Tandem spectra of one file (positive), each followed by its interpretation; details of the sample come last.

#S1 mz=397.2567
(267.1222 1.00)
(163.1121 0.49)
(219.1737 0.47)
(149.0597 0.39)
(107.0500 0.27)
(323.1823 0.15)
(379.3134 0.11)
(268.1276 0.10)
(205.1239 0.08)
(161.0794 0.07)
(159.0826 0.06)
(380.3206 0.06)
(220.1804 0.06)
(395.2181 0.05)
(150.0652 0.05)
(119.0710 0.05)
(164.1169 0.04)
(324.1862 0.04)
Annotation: [M+H]+ of C22H36O6; best candidate, uncertain: CC(C)(C)c1cc(CCC(=O)OCC(CO)(CO)CO)cc(C(C)(C)C)c1O. Confidence 0.68. Observed at 5.1 min.
Candidates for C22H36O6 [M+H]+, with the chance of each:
- CC(C)(C)c1cc(CCC(=O)OCC(CO)(CO)CO)cc(C(C)(C)C)c1O (0.68)
- CC(C)(C)c1cc(CCC(=O)C(O)C(CO)(CO)CO)cc(C(C)(C)C)c1O (0.03)
- none of these (0.29)
Fragment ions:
- m/z 267.1222 C14H19O5+
- m/z 219.1737 C15H23O+
- m/z 205.1239 C13H17O2+
- m/z 163.1121 C11H15O+
- m/z 149.0597 C9H9O2+
- m/z 119.0710 C5H11O3+
- m/z 107.0500 C7H7O+

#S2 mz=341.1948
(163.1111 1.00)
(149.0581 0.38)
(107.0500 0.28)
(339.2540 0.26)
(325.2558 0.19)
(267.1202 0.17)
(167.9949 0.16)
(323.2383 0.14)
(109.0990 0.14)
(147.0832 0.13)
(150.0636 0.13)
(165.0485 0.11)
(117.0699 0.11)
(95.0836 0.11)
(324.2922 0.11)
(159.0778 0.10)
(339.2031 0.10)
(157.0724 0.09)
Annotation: Fragments with one fitting formula: 117.0699 C9H9+, 107.0500 C7H7O+. Formula: undetermined. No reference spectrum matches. Observed at 5.2 min.

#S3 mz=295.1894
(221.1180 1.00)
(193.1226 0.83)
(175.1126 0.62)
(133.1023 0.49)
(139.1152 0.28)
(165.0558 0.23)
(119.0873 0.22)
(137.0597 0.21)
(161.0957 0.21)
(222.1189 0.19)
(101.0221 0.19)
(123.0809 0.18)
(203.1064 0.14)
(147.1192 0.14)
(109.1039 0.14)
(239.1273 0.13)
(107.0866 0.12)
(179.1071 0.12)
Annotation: Ion C17H27O4+, likely [M+H]+ of C17H26O4; structure open. Confidence 0.85. Observed at 5.2 min.
Fragment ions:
- m/z 239.1273 C13H19O4+ loss of C4H8
- m/z 221.1180 C13H17O3+ loss of C4H10O
- m/z 193.1226 C12H17O2+
- m/z 179.1071 C11H15O2+
- m/z 175.1126 C12H15O+
- m/z 165.0558 C9H9O3+
- m/z 161.0957 C11H13O+
- m/z 137.0597 C8H9O2+
- m/z 133.1023 C10H13+
- m/z 123.0809 C8H11O+
- m/z 107.0866 C8H11+

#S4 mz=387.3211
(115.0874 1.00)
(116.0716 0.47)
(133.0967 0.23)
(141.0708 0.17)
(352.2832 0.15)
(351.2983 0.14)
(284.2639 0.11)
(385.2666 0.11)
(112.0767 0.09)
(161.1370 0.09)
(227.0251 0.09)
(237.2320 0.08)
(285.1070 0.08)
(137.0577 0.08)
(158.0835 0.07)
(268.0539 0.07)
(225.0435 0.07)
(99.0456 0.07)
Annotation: Ion C21H43N2O4+, likely [M+H]+ of C21H42N2O4; structure open. Confidence 0.83. Observed at 5.3 min.
Candidates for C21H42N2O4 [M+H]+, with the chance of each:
- CCCCCCCCCCCCCC(O)CC(=O)NCCCC(N)C(=O)O (in silico) (0.13)
- none of these (0.87)
Fragment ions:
- m/z 237.2320 C15H29N2+
- m/z 141.0708 C11H9+
- m/z 133.0967 C5H13N2O2+
- m/z 116.0716 C5H10NO2+
- m/z 115.0874 C5H11N2O+
- m/z 112.0767 C6H10NO+

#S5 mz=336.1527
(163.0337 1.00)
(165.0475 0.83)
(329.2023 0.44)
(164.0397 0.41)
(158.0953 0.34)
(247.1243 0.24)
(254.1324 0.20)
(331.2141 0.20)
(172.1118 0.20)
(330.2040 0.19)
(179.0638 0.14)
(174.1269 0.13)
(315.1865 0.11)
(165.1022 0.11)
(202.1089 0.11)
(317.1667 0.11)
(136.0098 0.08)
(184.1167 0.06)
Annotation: Fragments with one fitting formula: 172.1118 C12H14N+. Formula: undetermined. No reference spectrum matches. Observed at 5.3 min.

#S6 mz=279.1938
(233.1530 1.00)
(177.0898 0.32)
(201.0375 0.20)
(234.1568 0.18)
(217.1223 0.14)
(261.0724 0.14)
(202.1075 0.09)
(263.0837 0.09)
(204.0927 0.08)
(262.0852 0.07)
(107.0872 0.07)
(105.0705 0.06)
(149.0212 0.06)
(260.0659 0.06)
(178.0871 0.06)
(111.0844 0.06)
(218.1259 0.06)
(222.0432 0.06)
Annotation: Precursor loses C2H6O to 233.1530. Formula: undetermined. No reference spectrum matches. Observed at 5.3 min.

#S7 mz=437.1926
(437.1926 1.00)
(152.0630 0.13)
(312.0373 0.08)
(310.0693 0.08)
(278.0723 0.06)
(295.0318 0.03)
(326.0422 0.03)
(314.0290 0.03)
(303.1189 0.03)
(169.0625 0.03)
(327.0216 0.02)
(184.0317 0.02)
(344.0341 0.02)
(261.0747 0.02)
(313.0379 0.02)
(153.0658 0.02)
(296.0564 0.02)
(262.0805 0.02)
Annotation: Ion formula probably C24H30NaO6+. Another ion of the same compound would help confirm this. Observed at 5.3 min.

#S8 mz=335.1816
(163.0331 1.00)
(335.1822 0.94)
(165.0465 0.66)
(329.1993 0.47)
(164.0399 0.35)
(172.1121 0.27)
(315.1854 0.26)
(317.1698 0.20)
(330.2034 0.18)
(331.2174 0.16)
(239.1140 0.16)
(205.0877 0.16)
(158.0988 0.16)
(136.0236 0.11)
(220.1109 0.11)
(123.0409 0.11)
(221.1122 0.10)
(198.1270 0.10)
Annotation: Formula: undetermined. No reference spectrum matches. Observed at 5.3 min.

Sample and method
Mass spectrometer: maXis
Sample: run type: blank; method: C18 reverse phase, ESI positive, maXis Q-TOF
Data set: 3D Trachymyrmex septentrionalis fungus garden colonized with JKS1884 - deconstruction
